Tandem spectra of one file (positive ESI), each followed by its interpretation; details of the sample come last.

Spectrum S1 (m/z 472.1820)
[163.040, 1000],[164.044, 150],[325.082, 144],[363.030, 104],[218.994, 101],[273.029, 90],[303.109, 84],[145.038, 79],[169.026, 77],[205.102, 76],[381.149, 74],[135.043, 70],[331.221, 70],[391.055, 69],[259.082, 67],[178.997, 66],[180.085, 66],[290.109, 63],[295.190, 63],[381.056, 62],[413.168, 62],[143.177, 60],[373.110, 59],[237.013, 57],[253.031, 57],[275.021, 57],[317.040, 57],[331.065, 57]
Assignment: Tentative composition C21H30NO11+. Elutes at 279 s.
Annotated peaks: 135.043: C8H7O2+ | 163.040: C9H7O3+ | 205.102: C16H13+ | 290.109: C8H20NO10+ | 295.190: C17H27O4+ | 331.065: C13H15O10+

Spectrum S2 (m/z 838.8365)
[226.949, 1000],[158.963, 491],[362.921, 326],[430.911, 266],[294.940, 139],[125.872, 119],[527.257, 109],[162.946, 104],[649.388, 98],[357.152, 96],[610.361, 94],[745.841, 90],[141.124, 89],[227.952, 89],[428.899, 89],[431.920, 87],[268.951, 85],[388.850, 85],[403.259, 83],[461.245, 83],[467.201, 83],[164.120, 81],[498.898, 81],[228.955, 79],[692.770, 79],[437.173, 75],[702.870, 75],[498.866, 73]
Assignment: Likely salt cluster ion: C12H8O20F6Na11+. A better scan would help confirm this. Elutes at 784 s.

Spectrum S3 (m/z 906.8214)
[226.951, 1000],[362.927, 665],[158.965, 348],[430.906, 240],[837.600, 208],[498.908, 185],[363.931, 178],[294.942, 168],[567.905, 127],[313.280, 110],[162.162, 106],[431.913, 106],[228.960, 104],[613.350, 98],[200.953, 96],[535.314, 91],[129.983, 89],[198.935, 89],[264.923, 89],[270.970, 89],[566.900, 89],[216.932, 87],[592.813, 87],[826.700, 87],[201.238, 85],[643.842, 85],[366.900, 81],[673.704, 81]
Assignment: Likely salt cluster ion: C13H13O26Na14+. A better scan would help confirm this. Elutes at 797 s.

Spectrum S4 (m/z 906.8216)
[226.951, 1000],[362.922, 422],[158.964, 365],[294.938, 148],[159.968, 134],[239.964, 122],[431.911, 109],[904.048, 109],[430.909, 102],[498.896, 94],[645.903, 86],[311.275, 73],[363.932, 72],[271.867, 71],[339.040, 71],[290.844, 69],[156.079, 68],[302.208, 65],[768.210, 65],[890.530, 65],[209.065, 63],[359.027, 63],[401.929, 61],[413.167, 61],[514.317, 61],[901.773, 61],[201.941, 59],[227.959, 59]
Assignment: Likely salt cluster ion: C13H13O26Na14+. A better scan would help confirm this. Elutes at 802 s.

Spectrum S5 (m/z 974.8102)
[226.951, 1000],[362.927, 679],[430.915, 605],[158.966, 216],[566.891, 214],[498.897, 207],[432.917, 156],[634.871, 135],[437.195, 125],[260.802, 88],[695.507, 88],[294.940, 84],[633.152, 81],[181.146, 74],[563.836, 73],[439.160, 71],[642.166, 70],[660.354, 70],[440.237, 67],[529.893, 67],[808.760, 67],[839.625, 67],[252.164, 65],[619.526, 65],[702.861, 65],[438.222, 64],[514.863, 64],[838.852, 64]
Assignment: Likely salt cluster ion: C14H14O28Na15+. Elutes at 804 s.

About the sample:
Sample origin: Psychotria acuminata
Acquired on: impact
Preparation in this study: Plant extracts analysed at 10x, 20x or 100x dilution by LC-MS/MS on a Bruker impact QTOF.
Material: plant extract
Dose: 100x dilution
Title: Psychotria Plant Extracts
Tags: Psychotria, Plant
